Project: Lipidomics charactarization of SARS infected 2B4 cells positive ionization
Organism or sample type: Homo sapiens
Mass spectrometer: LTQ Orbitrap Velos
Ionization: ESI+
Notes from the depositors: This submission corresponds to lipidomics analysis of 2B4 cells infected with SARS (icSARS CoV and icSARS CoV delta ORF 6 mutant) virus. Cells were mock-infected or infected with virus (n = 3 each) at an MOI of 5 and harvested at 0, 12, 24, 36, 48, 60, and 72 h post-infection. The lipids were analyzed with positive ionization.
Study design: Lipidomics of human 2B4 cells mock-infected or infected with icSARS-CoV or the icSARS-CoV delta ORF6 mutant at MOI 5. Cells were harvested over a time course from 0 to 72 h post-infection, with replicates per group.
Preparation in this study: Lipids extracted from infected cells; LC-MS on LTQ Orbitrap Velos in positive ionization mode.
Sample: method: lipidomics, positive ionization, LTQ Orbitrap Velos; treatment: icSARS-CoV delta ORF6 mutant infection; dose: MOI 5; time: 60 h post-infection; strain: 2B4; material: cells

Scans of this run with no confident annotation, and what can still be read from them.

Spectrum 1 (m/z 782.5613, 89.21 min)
723.5612  100 <C43H80O6P+ (loss of CHNO2)>
599.6410  16
724.6242  12
184.0378  9 <C11H6NO2+>
509.4390  8
537.6069  6
523.5560  4
641.6130  3
600.6862  2
Interpretation: Best ion formula, uncertain: C44H81NO8P+.

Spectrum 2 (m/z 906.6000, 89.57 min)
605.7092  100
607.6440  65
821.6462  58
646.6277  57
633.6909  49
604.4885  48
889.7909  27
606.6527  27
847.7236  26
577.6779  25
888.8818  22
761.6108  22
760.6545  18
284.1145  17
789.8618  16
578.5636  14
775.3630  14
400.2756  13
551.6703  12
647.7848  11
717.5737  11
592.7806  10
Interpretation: Best ion formula, uncertain: C47H89NO13P+.

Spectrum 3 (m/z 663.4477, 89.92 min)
495.2618  100 <C30H40O4P+>
551.3238  57 <C34H48O4P+>
439.1990  22 <C26H32O4P+>
607.3846  10 <C38H56O4P+ (loss of C4H8)>
343.9406  4
388.3318  4
123.9524  3
298.6861  3
234.8378  3
400.9231  3
142.8904  3
99.0781  3
Interpretation: [M+H]+ of C42H63O4P; probably Tris(2,4-di-tert-butylphenyl)phosphate, CC(C)(C)c1ccc(OP(=O)(Oc2ccc(C(C)(C)C)cc2C(C)(C)C)Oc2ccc(C(C)(C)C)cc2C(C)(C)C)c(C(C)(C)C)c1 or a near isomer.
Possible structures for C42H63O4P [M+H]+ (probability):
  Tris(2,4-di-tert-butylphenyl)phosphate, CC(C)(C)c1ccc(OP(=O)(Oc2ccc(C(C)(C)C)cc2C(C)(C)C)Oc2ccc(C(C)(C)C)cc2C(C)(C)C)c(C(C)(C)C)c1 43%
  tris(3,5-ditert-butylphenyl) phosphate, CC(C)(C)c1cc(OP(=O)(Oc2cc(C(C)(C)C)cc(C(C)(C)C)c2)Oc2cc(C(C)(C)C)cc(C(C)(C)C)c2)cc(C(C)(C)C)c1 4%
  something else 53%
